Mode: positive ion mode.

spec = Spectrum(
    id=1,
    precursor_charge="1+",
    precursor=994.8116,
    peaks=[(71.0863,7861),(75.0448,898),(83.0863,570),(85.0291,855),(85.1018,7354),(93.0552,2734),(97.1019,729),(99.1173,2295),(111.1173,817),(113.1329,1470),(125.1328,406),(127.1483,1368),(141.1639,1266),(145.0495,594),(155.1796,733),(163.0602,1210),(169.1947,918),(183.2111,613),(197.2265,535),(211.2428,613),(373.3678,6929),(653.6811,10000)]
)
Best ion formula, uncertain: C55H112NO13+. (p = 0.52). Elutes at 21.7 min.
Fragment ions: m/z 71.0863 C5H11+; m/z 75.0448 C3H7O2+; m/z 83.0863 C6H11+; m/z 85.0291 C4H5O2+; m/z 85.1018 C6H13+; m/z 93.0552 C3H9O3+; m/z 97.1019 C7H13+; m/z 99.1173 C7H15+; m/z 111.1173 C8H15+; m/z 113.1329 C8H17+; m/z 125.1328 C9H17+; m/z 127.1483 C9H19+; m/z 141.1639 C10H21+; m/z 145.0495 C6H9O4+; m/z 155.1796 C11H23+; m/z 163.0602 C6H11O5+; m/z 183.2111 C13H27+; m/z 197.2265 C14H29+; m/z 211.2428 C15H31+
Chance of each structure for C55H108O13 [M+NH4]+: 0.18 CC(C)CCCC(C)CCCC(C)CCCC(C)CCOCC(COC1OC(COC2OC(CO)C(O)C(O)C2O)C(O)C(O)C1O)OCCC(C)CCCC(C)CCCC(C)CCCC(C)C; 0.05 CC(C)CCCC(C)CCCC(C)CCCC(C)CCOCC(COC1OC(CO)C(OC2OC(CO)C(O)C(O)C2O)C(O)C1O)OCCC(C)CCCC(C)CCCC(C)CCCC(C)C; 0.04 CC(C)CCCC(C)CCCC(C)CCCC(C)CCOCC(COCCC(C)CCCC(C)CCCC(C)CCCC(C)C)OC1OC(CO)C(OC2OC(CO)C(O)C(O)C2O)C(O)C1O; 0.03 CC(C)CCCC(C)CCCC(C)CCCC(C)CCOCC(COC1OC(C(O)COC2OC(C(O)CO)C(O)C2O)C(O)C1O)OCCC(C)CCCC(C)CCCC(C)CCCC(C)C; 0.70 none of these

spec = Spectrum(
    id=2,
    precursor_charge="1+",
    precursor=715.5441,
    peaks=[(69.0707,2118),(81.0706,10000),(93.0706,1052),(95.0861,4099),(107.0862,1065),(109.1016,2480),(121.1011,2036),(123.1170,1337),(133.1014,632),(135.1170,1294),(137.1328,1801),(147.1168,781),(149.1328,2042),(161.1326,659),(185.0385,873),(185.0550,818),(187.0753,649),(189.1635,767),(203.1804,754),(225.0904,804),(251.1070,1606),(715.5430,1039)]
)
Best ion formula, uncertain: C51H71O2+. (p = 0.63). Elutes at 21.7 min.
Fragment ions: m/z 69.0707 C5H9+; m/z 81.0706 C6H9+; m/z 93.0706 C7H9+; m/z 95.0861 C7H11+; m/z 107.0862 C8H11+; m/z 109.1016 C8H13+; m/z 121.1011 C9H13+; m/z 123.1170 C9H15+; m/z 133.1014 C10H13+; m/z 135.1170 C10H15+; m/z 137.1328 C10H17+; m/z 147.1168 C11H15+; m/z 149.1328 C11H17+; m/z 161.1326 C12H17+; m/z 187.0753 C12H11O2+; m/z 203.1804 C15H23+; m/z 251.1070 C17H15O2+; m/z 715.5430 C51H71O2+ precursor

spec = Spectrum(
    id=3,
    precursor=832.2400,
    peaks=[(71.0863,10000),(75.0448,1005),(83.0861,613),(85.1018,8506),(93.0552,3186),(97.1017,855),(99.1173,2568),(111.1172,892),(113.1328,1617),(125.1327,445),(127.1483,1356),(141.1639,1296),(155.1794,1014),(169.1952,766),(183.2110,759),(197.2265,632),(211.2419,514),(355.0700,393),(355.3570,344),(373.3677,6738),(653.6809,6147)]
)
Reads as siloxane background ion. This scan alone may not settle the call. (p = 0.93). Elutes at 21.7 min.

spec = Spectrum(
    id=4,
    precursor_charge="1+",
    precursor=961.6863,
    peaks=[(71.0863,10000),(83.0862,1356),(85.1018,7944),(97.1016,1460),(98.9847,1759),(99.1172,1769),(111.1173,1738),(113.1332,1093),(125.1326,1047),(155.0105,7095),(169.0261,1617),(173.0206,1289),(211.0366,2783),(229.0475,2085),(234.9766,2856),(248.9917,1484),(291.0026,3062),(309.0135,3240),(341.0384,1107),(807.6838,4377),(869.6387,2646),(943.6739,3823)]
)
By mass alone: 125.1326 C9H17+, 113.1332 C8H17+, 111.1173 C8H15+, 99.1172 C7H15+, 97.1016 C7H13+, 85.1018 C6H13+, 83.0862 C6H11+, 71.0863 C5H11+. No formula scored well. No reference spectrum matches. Elutes at 21.5 min.

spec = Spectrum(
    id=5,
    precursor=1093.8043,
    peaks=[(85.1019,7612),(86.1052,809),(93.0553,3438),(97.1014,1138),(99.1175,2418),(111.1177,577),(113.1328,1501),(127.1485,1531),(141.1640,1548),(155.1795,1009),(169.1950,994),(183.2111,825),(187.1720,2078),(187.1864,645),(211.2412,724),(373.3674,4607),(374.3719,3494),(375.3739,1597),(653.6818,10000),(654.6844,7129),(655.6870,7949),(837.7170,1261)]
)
By mass alone: 141.1640 C10H21+, 127.1485 C9H19+, 113.1328 C8H17+, 111.1177 C8H15+, 99.1175 C7H15+, 97.1014 C7H13+, 93.0553 C3H9O3+, 85.1019 C6H13+. No formula scored well. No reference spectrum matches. Elutes at 21.7 min.

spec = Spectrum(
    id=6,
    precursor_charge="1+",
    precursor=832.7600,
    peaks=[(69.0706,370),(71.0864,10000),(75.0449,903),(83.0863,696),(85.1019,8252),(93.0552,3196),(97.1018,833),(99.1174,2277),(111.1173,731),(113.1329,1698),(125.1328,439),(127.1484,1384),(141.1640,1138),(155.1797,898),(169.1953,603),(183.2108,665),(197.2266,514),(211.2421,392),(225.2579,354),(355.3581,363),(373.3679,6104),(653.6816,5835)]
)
[M+NH4]+ of C49H98O8; a weak lead is CC(C)CCCC(C)CCCC(C)CCCC(C)CCOCC(COC1OC(CO)C(O)C(O)C1O)OCCC(C)CCCC(C)CCCC(C)CCCC(C)C or something close to it. (p = 0.52). Elutes at 21.7 min.
Fragment ions: m/z 71.0864 C5H11+; m/z 75.0449 C3H7O2+; m/z 83.0863 C6H11+; m/z 85.1019 C6H13+; m/z 93.0552 C3H9O3+; m/z 97.1018 C7H13+; m/z 99.1174 C7H15+; m/z 111.1173 C8H15+; m/z 113.1329 C8H17+; m/z 125.1328 C9H17+; m/z 127.1484 C9H19+; m/z 141.1640 C10H21+; m/z 155.1797 C11H23+; m/z 169.1953 C12H25+; m/z 183.2108 C13H27+; m/z 197.2266 C14H29+
Chance of each structure for C49H98O8 [M+NH4]+: 0.26 CC(C)CCCC(C)CCCC(C)CCCC(C)CCOCC(COC1OC(CO)C(O)C(O)C1O)OCCC(C)CCCC(C)CCCC(C)CCCC(C)C; 0.19 CC(C)CCCC(C)CCCC(C)CCCC(C)CCOCC(COC1OC(C(O)CO)C(O)C1O)OCCC(C)CCCC(C)CCCC(C)CCCC(C)C; 0.09 CC(C)CCCC(C)CCCC(C)CCCC(C)CCOCC(COCCC(C)CCCC(C)CCCC(C)CCCC(C)C)OC1OC(CO)C(O)C(O)C1O; 0.46 none of these

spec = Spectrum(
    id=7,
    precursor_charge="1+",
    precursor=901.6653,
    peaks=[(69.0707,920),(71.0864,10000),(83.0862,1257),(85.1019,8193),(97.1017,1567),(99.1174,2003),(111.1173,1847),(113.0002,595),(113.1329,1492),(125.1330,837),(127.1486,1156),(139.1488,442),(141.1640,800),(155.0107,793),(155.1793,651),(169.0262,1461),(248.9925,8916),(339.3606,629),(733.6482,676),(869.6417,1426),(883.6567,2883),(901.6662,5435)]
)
[M+H]+ of C47H98O11P2; a weak lead is PGP-Me, COP(=O)(O)OCC(O)COP(=O)(O)OCC(COCCC(C)CCCC(C)CCCC(C)CCCC(C)C)OCCC(C)CCCC(C)CCCC(C)CCCC(C)C or something close to it. (p = 0.54). Elutes at 21.6 min.
Fragment ions: m/z 69.0707 C5H9+; m/z 71.0864 C5H11+; m/z 83.0862 C6H11+; m/z 85.1019 C6H13+; m/z 97.1017 C7H13+; m/z 99.1174 C7H15+; m/z 111.1173 C8H15+; m/z 113.0002 CH6O4P+; m/z 113.1329 C8H17+; m/z 125.1330 C9H17+; m/z 127.1486 C9H19+; m/z 139.1488 C10H19+; m/z 141.1640 C10H21+; m/z 155.0107 C3H8O5P+; m/z 155.1793 C11H23+; m/z 169.0262 C4H10O5P+; m/z 733.6482 C43H90O6P+; m/z 869.6417 C46H95O10P2+ (loss of CH4O); m/z 883.6567 C47H97O10P2+ (loss of H2O); m/z 901.6662 C47H99O11P2+ precursor
Chance of each structure for C47H98O11P2 [M+H]+: 0.54 PGP-Me, COP(=O)(O)OCC(O)COP(=O)(O)OCC(COCCC(C)CCCC(C)CCCC(C)CCCC(C)C)OCCC(C)CCCC(C)CCCC(C)CCCC(C)C; 0.46 none of these

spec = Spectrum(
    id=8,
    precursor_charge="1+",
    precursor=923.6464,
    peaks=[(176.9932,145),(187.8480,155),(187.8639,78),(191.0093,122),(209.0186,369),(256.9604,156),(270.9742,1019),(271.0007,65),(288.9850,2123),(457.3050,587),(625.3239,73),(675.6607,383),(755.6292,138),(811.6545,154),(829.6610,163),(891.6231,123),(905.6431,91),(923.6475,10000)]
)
Composition C47H98NaO11P2+; not identified further. Elutes at 21.7 min.

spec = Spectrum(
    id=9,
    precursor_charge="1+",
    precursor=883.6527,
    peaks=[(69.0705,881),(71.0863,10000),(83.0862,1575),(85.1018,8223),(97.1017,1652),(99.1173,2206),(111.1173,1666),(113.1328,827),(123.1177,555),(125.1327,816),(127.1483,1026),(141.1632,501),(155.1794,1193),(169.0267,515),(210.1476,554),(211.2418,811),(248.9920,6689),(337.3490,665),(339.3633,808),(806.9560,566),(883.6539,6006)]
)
By mass alone: 127.1483 C9H19+, 125.1327 C9H17+, 123.1177 C9H15+, 113.1328 C8H17+, 111.1173 C8H15+, 99.1173 C7H15+, 97.1017 C7H13+, 85.1018 C6H13+, 83.0862 C6H11+, 71.0863 C5H11+, 69.0705 C5H9+. No formula scored well. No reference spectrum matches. Elutes at 21.5 min.

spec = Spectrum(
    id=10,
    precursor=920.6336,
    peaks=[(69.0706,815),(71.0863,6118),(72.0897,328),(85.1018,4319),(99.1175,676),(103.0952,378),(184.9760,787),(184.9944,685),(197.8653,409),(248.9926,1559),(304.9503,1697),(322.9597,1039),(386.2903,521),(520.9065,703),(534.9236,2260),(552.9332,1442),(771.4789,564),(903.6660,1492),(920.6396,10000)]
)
By mass alone: 99.1175 C7H15+, 85.1018 C6H13+, 71.0863 C5H11+, 69.0706 C5H9+. No formula scored well. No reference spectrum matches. Elutes at 21.5 min.

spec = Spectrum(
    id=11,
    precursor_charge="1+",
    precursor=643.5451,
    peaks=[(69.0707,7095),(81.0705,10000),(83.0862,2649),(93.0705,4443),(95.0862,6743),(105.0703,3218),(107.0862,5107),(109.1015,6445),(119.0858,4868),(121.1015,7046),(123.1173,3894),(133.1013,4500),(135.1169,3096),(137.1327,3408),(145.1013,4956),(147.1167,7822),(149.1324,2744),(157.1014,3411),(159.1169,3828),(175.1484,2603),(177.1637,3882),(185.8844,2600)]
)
By mass alone: 137.1327 C10H17+, 123.1173 C9H15+, 121.1015 C9H13+, 119.0858 C9H11+, 109.1015 C8H13+, 107.0862 C8H11+, 105.0703 C8H9+, 95.0862 C7H11+, 93.0705 C7H9+, 83.0862 C6H11+, 81.0705 C6H9+. No formula scored well. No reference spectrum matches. Elutes at 21.8 min.

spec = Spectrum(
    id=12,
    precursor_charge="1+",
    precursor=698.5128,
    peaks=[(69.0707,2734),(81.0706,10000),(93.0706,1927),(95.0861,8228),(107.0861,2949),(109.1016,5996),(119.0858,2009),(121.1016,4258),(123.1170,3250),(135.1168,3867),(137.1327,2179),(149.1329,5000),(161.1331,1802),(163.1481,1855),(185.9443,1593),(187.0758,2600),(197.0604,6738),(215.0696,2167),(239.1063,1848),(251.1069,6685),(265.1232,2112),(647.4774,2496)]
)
Best ion formula, uncertain: C39H73NO7P+. (p = 0.58). Elutes at 21.9 min.
Fragment ions: m/z 69.0707 C5H9+; m/z 81.0706 C6H9+; m/z 93.0706 C7H9+; m/z 95.0861 C7H11+; m/z 107.0861 C8H11+; m/z 109.1016 C8H13+; m/z 119.0858 C9H11+; m/z 121.1016 C9H13+; m/z 123.1170 C9H15+; m/z 135.1168 C10H15+; m/z 137.1327 C10H17+; m/z 149.1329 C11H17+; m/z 161.1331 C12H17+; m/z 163.1481 C12H19+; m/z 187.0758 C12H11O2+; m/z 197.0604 C13H9O2+; m/z 215.0696 C6H16O6P+; m/z 239.1063 C9H20O5P+; m/z 251.1069 C17H15O2+; m/z 265.1232 C18H17O2+

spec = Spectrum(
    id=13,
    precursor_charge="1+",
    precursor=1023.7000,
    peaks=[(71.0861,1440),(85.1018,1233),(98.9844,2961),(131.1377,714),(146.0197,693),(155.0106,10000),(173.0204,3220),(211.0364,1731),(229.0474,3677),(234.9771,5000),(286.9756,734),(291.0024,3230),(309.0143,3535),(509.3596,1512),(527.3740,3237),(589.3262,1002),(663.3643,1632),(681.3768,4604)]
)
By mass alone: 85.1018 C6H13+, 71.0861 C5H11+. No formula scored well. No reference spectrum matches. Elutes at 21.4 min.

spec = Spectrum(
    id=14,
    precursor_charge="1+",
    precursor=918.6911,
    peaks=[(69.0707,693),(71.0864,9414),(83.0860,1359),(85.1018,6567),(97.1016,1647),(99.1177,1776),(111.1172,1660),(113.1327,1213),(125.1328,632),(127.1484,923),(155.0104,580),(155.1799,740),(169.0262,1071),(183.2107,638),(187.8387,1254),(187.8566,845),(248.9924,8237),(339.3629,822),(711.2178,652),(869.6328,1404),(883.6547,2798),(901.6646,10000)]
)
Best ion formula, uncertain: C47H102NO11P2+. Another ion of the same compound would help confirm this. (p = 0.82). Elutes at 21.6 min.
Fragment ions: m/z 69.0707 C5H9+; m/z 71.0864 C5H11+; m/z 83.0860 C6H11+; m/z 85.1018 C6H13+; m/z 97.1016 C7H13+; m/z 99.1177 C7H15+; m/z 111.1172 C8H15+; m/z 113.1327 C8H17+; m/z 125.1328 C9H17+; m/z 127.1484 C9H19+; m/z 155.0104 C3H8O5P+; m/z 155.1799 C11H23+; m/z 169.0262 C4H10O5P+; m/z 183.2107 C13H27+; m/z 339.3629 C23H47O+

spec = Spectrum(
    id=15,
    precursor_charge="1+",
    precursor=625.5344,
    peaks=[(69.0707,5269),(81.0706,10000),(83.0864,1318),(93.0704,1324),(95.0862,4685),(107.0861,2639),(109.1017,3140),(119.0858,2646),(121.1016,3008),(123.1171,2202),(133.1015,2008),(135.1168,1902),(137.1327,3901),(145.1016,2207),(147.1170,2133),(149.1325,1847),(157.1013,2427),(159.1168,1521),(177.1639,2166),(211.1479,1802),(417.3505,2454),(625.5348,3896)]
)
Best ion formula, uncertain: C45H69O+. (p = 0.58). Elutes at 21.7 min.
Fragment ions: m/z 69.0707 C5H9+; m/z 81.0706 C6H9+; m/z 83.0864 C6H11+; m/z 93.0704 C7H9+; m/z 95.0862 C7H11+; m/z 107.0861 C8H11+; m/z 109.1017 C8H13+; m/z 119.0858 C9H11+; m/z 121.1016 C9H13+; m/z 123.1171 C9H15+; m/z 133.1015 C10H13+; m/z 135.1168 C10H15+; m/z 137.1327 C10H17+; m/z 145.1016 C11H13+; m/z 147.1170 C11H15+; m/z 149.1325 C11H17+; m/z 157.1013 C12H13+; m/z 159.1168 C12H15+; m/z 177.1639 C13H21+; m/z 625.5348 C45H69O+ precursor

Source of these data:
Source: Halapricum desulfurican
Acquired on: Q Exactive
Strain: HSR12-1
Material: archaeal cells, intact polar lipids
Study: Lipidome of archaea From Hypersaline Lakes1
